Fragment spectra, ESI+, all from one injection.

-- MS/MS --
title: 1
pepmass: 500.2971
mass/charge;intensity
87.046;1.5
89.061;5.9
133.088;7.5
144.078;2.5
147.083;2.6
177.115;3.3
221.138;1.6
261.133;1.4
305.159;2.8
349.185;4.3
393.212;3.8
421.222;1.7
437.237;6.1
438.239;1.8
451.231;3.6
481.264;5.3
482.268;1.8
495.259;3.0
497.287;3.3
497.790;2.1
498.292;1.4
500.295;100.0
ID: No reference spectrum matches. No confident formula. By mass alone: 89.061 C4H9O2+, 87.046 C4H7O2+. Commonly read as 89.061 (polyethylene glycol unit), though other structures fit. RT 368 s.

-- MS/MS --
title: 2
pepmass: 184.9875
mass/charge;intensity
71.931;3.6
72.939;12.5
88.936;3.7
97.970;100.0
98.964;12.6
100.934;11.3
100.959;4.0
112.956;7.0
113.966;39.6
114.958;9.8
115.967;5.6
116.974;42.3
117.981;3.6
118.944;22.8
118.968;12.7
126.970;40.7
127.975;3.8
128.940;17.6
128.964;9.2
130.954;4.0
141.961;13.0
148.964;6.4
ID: Likely inorganic or metal-containing ion. RT 736 s.

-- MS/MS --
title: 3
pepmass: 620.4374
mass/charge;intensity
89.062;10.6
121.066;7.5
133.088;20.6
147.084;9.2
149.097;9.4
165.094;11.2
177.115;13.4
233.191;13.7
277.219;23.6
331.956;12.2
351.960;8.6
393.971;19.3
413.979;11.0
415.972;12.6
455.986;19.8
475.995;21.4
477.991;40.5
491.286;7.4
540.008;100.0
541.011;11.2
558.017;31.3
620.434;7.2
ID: Ion formula C32H62NO10+; adduct and structure open. This scan alone may not settle the call. Much of the strong signal is not assigned to this ion. RT 400 s.

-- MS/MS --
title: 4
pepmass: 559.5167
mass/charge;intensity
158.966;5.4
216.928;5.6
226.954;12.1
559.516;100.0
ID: Likely inorganic or metal-containing ion. RT 640 s.

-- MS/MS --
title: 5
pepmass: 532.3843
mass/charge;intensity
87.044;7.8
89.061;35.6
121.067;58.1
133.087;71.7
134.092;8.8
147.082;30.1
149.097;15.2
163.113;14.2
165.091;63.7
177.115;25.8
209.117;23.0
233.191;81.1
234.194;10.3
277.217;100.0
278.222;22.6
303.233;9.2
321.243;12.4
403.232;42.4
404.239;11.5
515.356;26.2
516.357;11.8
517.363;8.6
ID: Likely CC(C)(C)CC(C)(C)c1ccc(OCCOCCOCCOCCOCCOCCOCCO)cc1 (C28H50O8, [M+NH4]+). RT 400 s.
Chance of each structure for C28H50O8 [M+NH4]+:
0.75 CC(C)(C)CC(C)(C)c1ccc(OCCOCCOCCOCCOCCOCCOCCO)cc1
0.25 none of these
Annotated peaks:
m/z 403.232 C20H35O8+ from *c1ccc(OCCOCCOCCOCCOCCOCCOCCO)cc1
m/z 277.217 C18H29O2+ from *CCOCCOc1ccc(C(C)(C)CC(C)(C)C)cc1
m/z 233.191 C16H25O+ from *CCOc1ccc(C(C)(C)CC(C)(C)C)cc1
m/z 209.117 C12H17O3+
m/z 165.091 C10H13O2+
m/z 163.113 C11H15O+
m/z 149.097 C10H13O+
m/z 147.082 C10H11O+
m/z 121.067 C8H9O+
m/z 87.044 C4H7O2+

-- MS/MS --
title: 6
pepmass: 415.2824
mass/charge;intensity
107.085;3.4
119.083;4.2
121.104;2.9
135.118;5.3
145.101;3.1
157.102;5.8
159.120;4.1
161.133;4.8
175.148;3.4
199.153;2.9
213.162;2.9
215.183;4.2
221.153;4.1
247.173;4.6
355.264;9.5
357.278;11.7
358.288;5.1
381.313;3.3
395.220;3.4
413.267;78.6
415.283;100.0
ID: Ion formula C24H40NaO4+; adduct and structure open. RT 356 s.

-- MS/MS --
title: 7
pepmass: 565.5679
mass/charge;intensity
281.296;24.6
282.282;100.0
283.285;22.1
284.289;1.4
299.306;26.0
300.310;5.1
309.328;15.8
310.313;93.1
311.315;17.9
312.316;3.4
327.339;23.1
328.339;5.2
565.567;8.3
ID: [M+H]+ of C36H72N2O2; probably N-[2-(hexadecanoylamino)ethyl]octadecanamide, CCCCCCCCCCCCCCCCCC(=O)NCCNC(=O)CCCCCCCCCCCCCCC or a near isomer. Likely class: Fatty Acyls. RT 571 s.
Chance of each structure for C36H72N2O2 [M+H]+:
0.73 N-[2-(hexadecanoylamino)ethyl]octadecanamide, CCCCCCCCCCCCCCCCCC(=O)NCCNC(=O)CCCCCCCCCCCCCCC
0.27 none of these
Annotated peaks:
m/z 565.567 C36H73N2O2+ precursor
m/z 327.339 C20H43N2O+
m/z 310.313 C20H40NO+
m/z 309.328 C20H41N2+
m/z 299.306 C18H39N2O+
m/z 282.282 C18H36NO+
m/z 281.296 C18H37N2+

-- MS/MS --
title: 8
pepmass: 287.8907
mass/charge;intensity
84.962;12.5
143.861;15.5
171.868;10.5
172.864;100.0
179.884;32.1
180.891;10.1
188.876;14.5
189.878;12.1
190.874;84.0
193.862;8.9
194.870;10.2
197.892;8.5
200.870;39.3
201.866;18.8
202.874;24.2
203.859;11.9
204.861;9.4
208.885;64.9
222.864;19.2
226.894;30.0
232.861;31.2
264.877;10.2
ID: Likely inorganic or metal-containing ion. RT 743 s.

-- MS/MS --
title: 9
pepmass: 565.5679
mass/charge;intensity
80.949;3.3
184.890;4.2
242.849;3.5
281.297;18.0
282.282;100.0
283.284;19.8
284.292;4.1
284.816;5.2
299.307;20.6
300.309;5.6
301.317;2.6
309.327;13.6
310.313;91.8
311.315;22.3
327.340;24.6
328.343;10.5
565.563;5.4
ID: [M+H]+ of C36H72N2O2; probably N-[2-(hexadecanoylamino)ethyl]octadecanamide, CCCCCCCCCCCCCCCCCC(=O)NCCNC(=O)CCCCCCCCCCCCCCC or a near isomer. RT 565 s.
Chance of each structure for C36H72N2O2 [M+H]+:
0.73 N-[2-(hexadecanoylamino)ethyl]octadecanamide, CCCCCCCCCCCCCCCCCC(=O)NCCNC(=O)CCCCCCCCCCCCCCC
0.27 none of these
Annotated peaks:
m/z 327.340 C20H43N2O+
m/z 310.313 C20H40NO+
m/z 309.327 C20H41N2+
m/z 299.307 C18H39N2O+
m/z 282.282 C18H36NO+
m/z 281.297 C18H37N2+

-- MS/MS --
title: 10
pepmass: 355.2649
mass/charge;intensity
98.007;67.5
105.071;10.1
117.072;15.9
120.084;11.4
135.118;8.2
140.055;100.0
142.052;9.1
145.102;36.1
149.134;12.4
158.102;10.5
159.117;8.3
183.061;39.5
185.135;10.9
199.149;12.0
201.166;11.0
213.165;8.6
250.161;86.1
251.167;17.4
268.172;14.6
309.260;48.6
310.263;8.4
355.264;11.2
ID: Ion formula C24H35O2+; adduct and structure open. This scan alone may not settle the call. Much of the strong signal is not assigned to this ion. RT 337 s.

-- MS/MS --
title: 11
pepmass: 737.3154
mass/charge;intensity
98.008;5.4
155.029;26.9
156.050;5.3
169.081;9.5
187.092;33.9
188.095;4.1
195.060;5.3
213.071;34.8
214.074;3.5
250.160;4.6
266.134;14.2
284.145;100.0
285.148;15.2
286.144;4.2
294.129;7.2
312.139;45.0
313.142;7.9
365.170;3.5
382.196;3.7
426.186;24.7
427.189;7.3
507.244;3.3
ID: Tentatively Hydroxy Ritonavir, CC(C)C(NC(=O)N(C)Cc1csc(C(C)(C)O)n1)C(=O)NC(Cc1ccccc1)CC(O)C(Cc1ccccc1)NC(=O)OCc1cncs1 (C37H48N6O6S2, [M+H]+). RT 315 s.
Chance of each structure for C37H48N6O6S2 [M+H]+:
0.67 Hydroxy Ritonavir, CC(C)C(NC(=O)N(C)Cc1csc(C(C)(C)O)n1)C(=O)NC(Cc1ccccc1)CC(O)C(Cc1ccccc1)NC(=O)OCc1cncs1
0.33 none of these
Annotated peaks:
m/z 195.060 C9H11N2OS+
m/z 187.092 C8H15N2OS+
m/z 169.081 C8H13N2S+
m/z 156.050 C7H10NOS+
m/z 155.029 C6H7N2OS+
m/z 98.008 C4H4NS+

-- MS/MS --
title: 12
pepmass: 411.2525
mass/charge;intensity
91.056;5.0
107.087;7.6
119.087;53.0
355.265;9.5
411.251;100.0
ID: Tentatively 3,12-Diketocholanic acid, CC(CCC(=O)O)C1CCC2C3CCC4CC(=O)CCC4(C)C3CC(=O)C12C (C24H36O4, [M+Na]+). This scan alone may not settle the call. RT 342 s.
Chance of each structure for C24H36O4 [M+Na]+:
0.51 3,12-Diketocholanic acid, CC(CCC(=O)O)C1CCC2C3CCC4CC(=O)CCC4(C)C3CC(=O)C12C
0.09 3,7-Diketocholanic acid, CC(CCC(=O)O)C1CCC2C3C(=O)CC4CC(=O)CCC4(C)C3CCC12C
0.07 3,6-Diketocholanic acid, CC(CCC(=O)O)C1CCC2C3CC(=O)C4CC(=O)CCC4(C)C3CCC12C
0.33 none of these
Annotated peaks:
m/z 411.251 C24H36NaO4+ precursor
m/z 119.087 C9H11+
m/z 107.087 C8H11+
m/z 91.056 C7H7+

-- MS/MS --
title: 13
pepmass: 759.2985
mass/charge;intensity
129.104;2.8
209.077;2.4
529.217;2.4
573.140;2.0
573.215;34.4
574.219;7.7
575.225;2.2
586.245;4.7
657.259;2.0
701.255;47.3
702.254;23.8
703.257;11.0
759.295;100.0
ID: Tentatively Hydroxy Ritonavir, CC(C)C(NC(=O)N(C)Cc1csc(C(C)(C)O)n1)C(=O)NC(Cc1ccccc1)CC(O)C(Cc1ccccc1)NC(=O)OCc1cncs1 (C37H48N6O6S2, [M+Na]+). RT 318 s.
Chance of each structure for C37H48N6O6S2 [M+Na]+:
0.57 Hydroxy Ritonavir, CC(C)C(NC(=O)N(C)Cc1csc(C(C)(C)O)n1)C(=O)NC(Cc1ccccc1)CC(O)C(Cc1ccccc1)NC(=O)OCc1cncs1
0.43 none of these
Annotated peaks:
m/z 702.254 C34H41N5NaO6S2+
m/z 129.104 C6H13N2O+

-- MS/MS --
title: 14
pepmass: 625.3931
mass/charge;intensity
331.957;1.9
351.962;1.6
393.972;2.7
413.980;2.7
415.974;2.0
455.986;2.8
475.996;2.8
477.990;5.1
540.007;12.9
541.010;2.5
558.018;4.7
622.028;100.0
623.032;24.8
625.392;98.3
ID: Best ion formula, uncertain: C32H58NaO10+. Another ion of the same compound would help confirm this. Much of the strong signal is not assigned to this ion. RT 401 s.

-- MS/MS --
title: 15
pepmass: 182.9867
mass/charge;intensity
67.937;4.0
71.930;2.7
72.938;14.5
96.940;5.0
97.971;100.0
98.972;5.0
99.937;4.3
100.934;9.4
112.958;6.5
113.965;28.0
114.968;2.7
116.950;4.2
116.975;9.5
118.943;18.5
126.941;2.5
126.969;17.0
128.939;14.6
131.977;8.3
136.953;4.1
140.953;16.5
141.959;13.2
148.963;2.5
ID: Likely inorganic or metal-containing ion. RT 741 s.

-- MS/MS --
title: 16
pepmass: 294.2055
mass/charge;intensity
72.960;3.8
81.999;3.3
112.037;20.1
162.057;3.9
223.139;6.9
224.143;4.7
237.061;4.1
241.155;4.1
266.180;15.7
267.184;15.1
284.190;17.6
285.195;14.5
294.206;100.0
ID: [M+Na]+ of C15H29NO3; probably N-Dodecanoyl-N-methylglycine, CCCCCCCCCCCC(=O)N(C)CC(=O)O or a near isomer. RT 373 s.

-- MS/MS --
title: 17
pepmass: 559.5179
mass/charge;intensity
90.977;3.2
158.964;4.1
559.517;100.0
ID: Likely inorganic or metal-containing ion. This scan alone may not settle the call. RT 710 s.

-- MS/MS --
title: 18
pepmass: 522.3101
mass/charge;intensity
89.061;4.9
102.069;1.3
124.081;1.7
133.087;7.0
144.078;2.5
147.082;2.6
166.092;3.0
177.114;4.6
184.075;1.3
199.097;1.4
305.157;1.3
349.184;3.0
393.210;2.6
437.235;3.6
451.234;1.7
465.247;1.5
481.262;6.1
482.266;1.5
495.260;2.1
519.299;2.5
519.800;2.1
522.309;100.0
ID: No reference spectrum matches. No confident formula. By mass alone: 89.061 C4H9O2+. Commonly read as 89.061 (polyethylene glycol unit), though other structures fit. RT 369 s.

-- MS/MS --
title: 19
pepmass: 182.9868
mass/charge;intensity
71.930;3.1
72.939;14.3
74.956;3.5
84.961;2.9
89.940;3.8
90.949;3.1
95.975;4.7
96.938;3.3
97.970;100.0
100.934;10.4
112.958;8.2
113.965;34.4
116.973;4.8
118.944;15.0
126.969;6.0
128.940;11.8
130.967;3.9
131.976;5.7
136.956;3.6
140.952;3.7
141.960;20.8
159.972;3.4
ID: Likely inorganic or metal-containing ion. RT 742 s.

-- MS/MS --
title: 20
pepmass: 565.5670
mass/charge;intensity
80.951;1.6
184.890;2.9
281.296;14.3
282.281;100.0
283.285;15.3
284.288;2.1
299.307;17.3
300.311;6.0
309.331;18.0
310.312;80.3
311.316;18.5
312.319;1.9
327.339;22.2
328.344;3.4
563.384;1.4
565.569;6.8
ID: [M+H]+ of C36H72N2O2; probably N-[2-(hexadecanoylamino)ethyl]octadecanamide, CCCCCCCCCCCCCCCCCC(=O)NCCNC(=O)CCCCCCCCCCCCCCC or a near isomer. Likely class: Fatty Acyls. RT 566 s.
Chance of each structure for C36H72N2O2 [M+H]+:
0.73 N-[2-(hexadecanoylamino)ethyl]octadecanamide, CCCCCCCCCCCCCCCCCC(=O)NCCNC(=O)CCCCCCCCCCCCCCC
0.27 none of these
Annotated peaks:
m/z 565.569 C36H73N2O2+ precursor
m/z 327.339 C20H43N2O+
m/z 310.312 C20H40NO+
m/z 309.331 C20H41N2+
m/z 299.307 C18H39N2O+
m/z 282.281 C18H36NO+
m/z 281.296 C18H37N2+

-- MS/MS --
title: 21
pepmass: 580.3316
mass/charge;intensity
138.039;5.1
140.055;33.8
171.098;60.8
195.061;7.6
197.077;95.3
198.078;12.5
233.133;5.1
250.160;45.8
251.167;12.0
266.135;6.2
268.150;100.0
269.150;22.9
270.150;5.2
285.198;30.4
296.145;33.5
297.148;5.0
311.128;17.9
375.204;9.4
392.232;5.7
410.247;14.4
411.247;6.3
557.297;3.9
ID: Tentatively CC(C)c1nc(CN(C)C(=O)NC(C(=O)NC(Cc2ccccc2)CC(O)C(N)Cc2ccccc2)C(C)C)cs1 or a related isomer (C32H45N5O3S, [M+H]+). Likely class: Carboxylic acids and derivatives. RT 361 s.
Chance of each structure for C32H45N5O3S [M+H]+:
0.46 CC(C)c1nc(CN(C)C(=O)NC(C(=O)NC(Cc2ccccc2)CC(O)C(N)Cc2ccccc2)C(C)C)cs1
0.54 none of these
Annotated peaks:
m/z 392.232 C22H34NO3S+
m/z 375.204 C22H31O3S+
m/z 311.128 C18H19N2OS+
m/z 270.150 C17H20NO2+
m/z 268.150 C13H22N3OS+
m/z 266.135 C13H20N3OS+
m/z 197.077 C9H13N2OS+
m/z 195.061 C9H11N2OS+
m/z 171.098 C8H15N2S+
m/z 140.055 C7H10NS+
m/z 138.039 C7H8NS+

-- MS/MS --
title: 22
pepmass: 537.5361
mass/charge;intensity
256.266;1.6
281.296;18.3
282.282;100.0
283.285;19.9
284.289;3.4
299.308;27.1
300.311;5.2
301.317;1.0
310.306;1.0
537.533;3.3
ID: Tentatively N-[2-(hexadecanoylamino)ethyl]hexadecanamide, CCCCCCCCCCCCCCCC(=O)NCCNC(=O)CCCCCCCCCCCCCCC or a related isomer (C34H68N2O2, [M+H]+). RT 678 s.
Chance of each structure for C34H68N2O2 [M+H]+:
0.68 N-[2-(hexadecanoylamino)ethyl]hexadecanamide, CCCCCCCCCCCCCCCC(=O)NCCNC(=O)CCCCCCCCCCCCCCC
0.32 none of these
Annotated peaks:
m/z 299.308 C18H39N2O+
m/z 282.282 C18H36NO+
m/z 281.296 C18H37N2+

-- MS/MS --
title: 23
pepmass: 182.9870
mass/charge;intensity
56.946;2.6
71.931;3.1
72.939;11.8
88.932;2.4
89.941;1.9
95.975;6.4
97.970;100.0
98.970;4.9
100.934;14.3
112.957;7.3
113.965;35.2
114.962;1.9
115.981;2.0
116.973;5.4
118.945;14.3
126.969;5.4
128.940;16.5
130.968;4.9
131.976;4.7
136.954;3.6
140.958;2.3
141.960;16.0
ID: Likely inorganic or metal-containing ion. RT 747 s.

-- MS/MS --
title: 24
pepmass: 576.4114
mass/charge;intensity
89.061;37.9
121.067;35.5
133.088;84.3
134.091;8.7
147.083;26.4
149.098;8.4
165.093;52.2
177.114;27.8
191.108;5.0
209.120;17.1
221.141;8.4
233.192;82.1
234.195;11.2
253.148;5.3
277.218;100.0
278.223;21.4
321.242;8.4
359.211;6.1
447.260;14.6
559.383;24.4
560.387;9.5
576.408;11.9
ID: Tentatively Anapoe-X-114, CC(C)(C)CC(C)(C)c1ccc(OCCOCCOCCOCCOCCOCCOCCOCCO)cc1 (C30H54O9, [M+NH4]+). Likely class: Benzene and substituted derivatives. RT 399 s.
Chance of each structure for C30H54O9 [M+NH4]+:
0.59 Anapoe-X-114, CC(C)(C)CC(C)(C)c1ccc(OCCOCCOCCOCCOCCOCCOCCOCCO)cc1
0.41 none of these
Annotated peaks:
m/z 559.383 C30H55O9+
m/z 447.260 C22H39O9+
m/z 359.211 C18H31O7+
m/z 277.218 C18H29O2+
m/z 253.148 C14H21O4+
m/z 233.192 C16H25O+
m/z 221.141 C10H21O5+
m/z 209.120 C12H17O3+
m/z 191.108 C12H15O2+
m/z 177.114 C8H17O4+
m/z 165.093 C10H13O2+
m/z 149.098 C10H13O+
m/z 147.083 C10H11O+
m/z 133.088 C6H13O3+
m/z 121.067 C8H9O+
m/z 89.061 C4H9O2+

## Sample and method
Sample origin: Homo sapiens
Mass spectrometer: maXis
Preparation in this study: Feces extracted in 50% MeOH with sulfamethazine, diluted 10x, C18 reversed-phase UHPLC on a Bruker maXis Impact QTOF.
Extract: 50% methanol
Clinical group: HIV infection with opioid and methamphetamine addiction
Treatment: no buffer
Material: feces
Method: C18 RP-UHPLC, Bruker maXis Impact
Project: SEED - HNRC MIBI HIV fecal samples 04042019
Keywords: CMI, SEED, HIV, fecal, Human
